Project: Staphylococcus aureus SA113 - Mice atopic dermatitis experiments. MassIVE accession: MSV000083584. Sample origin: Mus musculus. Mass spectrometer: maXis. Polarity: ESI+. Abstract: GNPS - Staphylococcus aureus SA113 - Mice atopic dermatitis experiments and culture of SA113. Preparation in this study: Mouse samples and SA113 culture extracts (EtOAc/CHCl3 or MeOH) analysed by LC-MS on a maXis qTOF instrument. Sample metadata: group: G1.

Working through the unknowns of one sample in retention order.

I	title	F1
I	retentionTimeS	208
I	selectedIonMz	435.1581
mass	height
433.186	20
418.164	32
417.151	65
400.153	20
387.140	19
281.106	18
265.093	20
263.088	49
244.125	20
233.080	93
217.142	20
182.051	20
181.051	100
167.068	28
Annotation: Losses from the precursor: H2O to 417.151. Candidate ion formulas, none certain: C24H21F2N4O2+, score 0.25; C18H31N2O6S2+, score 0.13. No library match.

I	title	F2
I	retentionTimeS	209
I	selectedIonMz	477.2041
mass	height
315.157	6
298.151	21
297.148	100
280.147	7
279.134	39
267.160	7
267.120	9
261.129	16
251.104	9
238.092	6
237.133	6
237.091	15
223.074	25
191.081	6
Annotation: Candidate ion formulas, none certain: C20H33N2O11+, score 0.12. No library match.

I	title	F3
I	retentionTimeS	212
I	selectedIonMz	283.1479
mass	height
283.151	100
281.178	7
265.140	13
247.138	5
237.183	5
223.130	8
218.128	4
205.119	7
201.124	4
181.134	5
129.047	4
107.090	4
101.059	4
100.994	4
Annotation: Losses from the precursor: H2O to 265.140, C2H4O2 to 223.130. Formula: undetermined. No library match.

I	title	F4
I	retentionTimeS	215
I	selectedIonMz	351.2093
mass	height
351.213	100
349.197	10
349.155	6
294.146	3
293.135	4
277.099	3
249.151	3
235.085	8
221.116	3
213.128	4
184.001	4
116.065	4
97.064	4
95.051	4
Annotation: By mass alone: 95.051 C6H7O+. Formula: undetermined. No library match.

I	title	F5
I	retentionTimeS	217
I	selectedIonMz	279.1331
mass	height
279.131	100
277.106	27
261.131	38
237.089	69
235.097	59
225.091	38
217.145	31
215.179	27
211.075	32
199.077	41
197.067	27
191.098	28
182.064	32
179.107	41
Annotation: Losses from the precursor: C3H6 to 237.089, C5H8 to 211.075. Candidate ion formulas, none certain: C14H19N2O4+, score 0.11. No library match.

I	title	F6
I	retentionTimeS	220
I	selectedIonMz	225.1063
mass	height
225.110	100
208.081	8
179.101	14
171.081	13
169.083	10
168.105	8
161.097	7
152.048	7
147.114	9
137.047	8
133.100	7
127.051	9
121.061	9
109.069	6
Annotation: Losses from the precursor: NH3 to 208.081. Formula: undetermined. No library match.

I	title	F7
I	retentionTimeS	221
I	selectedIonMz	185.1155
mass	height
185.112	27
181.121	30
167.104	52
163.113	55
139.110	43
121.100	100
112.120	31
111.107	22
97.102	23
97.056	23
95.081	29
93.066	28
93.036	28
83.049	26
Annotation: Ion C10H17O3+, likely [M+H]+ of C10H16O3; structure open.

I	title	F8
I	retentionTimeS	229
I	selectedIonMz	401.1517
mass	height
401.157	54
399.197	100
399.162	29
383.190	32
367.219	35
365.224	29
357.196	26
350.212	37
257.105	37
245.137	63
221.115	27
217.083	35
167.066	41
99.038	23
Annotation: Formula: undetermined. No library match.

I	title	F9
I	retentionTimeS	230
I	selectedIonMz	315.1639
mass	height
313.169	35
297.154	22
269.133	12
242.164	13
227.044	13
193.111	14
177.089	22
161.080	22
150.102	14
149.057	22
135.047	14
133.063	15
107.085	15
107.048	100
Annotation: Losses from the precursor: H2O to 297.154. Formula: undetermined. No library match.

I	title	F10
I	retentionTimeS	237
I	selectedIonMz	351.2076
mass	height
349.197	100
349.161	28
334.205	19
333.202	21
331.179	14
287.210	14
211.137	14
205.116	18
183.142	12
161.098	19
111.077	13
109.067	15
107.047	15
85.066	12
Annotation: Losses from the precursor: H2O to 333.202. By mass alone: 85.066 C5H9O+. Candidate ion formulas, none certain: C19H31N2O2S+, score 0.25. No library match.

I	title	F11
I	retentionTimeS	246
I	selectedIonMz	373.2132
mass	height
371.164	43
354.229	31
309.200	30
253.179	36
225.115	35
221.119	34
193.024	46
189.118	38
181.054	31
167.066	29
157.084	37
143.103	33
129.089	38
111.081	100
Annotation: Losses from the precursor: CH2O2 + H2O to 309.200. Formula: undetermined. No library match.

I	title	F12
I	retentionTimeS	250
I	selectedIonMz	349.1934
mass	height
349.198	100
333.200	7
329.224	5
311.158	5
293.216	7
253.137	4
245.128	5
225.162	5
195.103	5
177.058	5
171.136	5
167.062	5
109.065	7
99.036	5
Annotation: Ion formula probably C15H29N2O7+. The call may need more than this one scan.

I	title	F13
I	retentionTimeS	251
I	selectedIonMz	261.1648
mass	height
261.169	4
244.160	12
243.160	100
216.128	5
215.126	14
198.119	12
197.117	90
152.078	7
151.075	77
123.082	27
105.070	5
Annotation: Losses from the precursor: C2H6O to 215.126. Formula: undetermined. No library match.

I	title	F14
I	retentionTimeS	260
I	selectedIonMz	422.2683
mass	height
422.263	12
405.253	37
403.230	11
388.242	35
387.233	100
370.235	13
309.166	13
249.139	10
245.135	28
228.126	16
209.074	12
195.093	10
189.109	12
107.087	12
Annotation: Losses from the precursor: H2O + NH3 to 387.233. By mass alone: 107.087 C8H11+. Formula: undetermined. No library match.

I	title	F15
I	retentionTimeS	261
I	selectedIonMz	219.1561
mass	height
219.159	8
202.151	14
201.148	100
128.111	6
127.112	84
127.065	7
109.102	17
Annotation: Probably MG 8:0, C11H22O4, as [M+H]+. A better scan would help confirm this.
Annotated peaks: 109.102 C8H13+; 127.112 C8H15O+ (loss of C3H8O3); 201.148 C11H21O3+ (loss of H2O); 219.159 C11H23O4+ precursor

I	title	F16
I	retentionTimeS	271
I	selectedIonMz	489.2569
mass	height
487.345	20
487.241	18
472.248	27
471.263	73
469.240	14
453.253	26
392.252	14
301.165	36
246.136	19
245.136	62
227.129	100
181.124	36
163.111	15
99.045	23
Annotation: Formula: undetermined. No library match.

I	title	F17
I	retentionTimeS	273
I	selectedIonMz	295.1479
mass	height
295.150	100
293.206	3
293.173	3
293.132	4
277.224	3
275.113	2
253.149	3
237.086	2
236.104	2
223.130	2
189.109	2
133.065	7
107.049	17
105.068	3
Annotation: Candidate ion formulas, none certain: C11H23N2O7+, score 0.08. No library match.

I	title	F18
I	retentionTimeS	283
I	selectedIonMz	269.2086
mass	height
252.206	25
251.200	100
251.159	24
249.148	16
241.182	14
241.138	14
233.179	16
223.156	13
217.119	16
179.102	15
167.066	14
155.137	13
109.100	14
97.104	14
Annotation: Ion formula probably C16H29O3+.

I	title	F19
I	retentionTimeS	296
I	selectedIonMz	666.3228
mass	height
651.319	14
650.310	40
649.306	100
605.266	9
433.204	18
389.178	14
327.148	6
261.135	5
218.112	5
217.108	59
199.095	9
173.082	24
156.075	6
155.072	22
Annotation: Losses from the precursor: NH3 to 649.306. Candidate ion formulas, none certain: C37H48NO10+, score 0.22; C30H53NO13P+, score 0.15. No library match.

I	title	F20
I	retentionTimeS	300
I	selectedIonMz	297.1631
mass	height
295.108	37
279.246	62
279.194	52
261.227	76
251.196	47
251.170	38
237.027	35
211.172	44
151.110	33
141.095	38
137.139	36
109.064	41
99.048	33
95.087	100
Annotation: By mass alone: 95.087 C7H11+. Formula: undetermined. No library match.

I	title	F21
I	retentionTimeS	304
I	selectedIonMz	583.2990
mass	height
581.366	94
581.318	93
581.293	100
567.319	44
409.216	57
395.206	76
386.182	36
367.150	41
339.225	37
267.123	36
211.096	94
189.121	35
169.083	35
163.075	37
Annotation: Ion formula C28H48NaO11+; adduct and structure open. Another ion of the same compound would help confirm this.

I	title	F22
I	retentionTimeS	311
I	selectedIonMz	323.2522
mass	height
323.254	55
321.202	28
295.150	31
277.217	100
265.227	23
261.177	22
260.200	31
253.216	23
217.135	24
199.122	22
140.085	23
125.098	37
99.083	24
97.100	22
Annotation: By mass alone: 97.100 C7H13+. Formula: undetermined. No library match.

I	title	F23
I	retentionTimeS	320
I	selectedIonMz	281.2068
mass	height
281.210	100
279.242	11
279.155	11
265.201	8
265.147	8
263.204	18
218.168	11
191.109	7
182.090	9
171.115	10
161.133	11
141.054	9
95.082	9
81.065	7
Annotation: By mass alone: 161.133 C12H17+. Candidate ion formulas, none certain: C17H29O3+, score 0.08. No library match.

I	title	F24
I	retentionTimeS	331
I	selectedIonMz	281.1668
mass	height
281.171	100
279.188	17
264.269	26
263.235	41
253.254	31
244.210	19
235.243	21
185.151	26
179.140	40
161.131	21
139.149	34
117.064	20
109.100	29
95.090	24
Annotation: By mass alone: 139.149 C10H19+. Formula: undetermined. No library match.

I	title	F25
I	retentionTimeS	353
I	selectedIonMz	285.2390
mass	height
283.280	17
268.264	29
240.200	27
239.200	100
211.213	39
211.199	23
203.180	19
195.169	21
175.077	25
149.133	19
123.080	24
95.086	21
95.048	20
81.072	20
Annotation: Losses from the precursor: C2H6O to 239.200. By mass alone: 81.072 C6H9+. Formula: undetermined. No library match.

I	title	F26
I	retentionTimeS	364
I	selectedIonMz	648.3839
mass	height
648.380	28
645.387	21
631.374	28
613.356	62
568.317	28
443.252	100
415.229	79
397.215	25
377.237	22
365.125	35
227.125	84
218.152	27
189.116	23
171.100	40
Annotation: Losses from the precursor: H2O + NH3 to 613.356. Formula: undetermined. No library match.

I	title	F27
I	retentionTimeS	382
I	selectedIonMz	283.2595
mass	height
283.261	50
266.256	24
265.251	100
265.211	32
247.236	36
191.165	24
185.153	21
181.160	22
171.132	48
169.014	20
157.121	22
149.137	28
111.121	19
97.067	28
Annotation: Ion C18H35O2+, likely [M+H]+ of C18H34O2; structure open. Much of the strong signal is not assigned to this ion.

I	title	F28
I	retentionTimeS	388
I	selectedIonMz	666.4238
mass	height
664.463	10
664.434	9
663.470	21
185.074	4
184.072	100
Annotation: Probably PC 25:1;O2, C33H64NO10P, as [M+H]+.
Annotated peaks: 184.072 C5H15NO4P+

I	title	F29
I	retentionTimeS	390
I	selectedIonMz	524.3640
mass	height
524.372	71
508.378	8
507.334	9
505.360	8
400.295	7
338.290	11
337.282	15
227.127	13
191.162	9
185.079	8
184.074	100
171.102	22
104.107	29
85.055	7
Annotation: Ion formula probably C26H55NO7P+.
Annotated peaks: 104.107 C5H14NO+; 171.102 C9H15O3+; 184.074 C5H15NO4P+; 227.127 C12H19O4+; 524.372 C26H55NO7P+ precursor
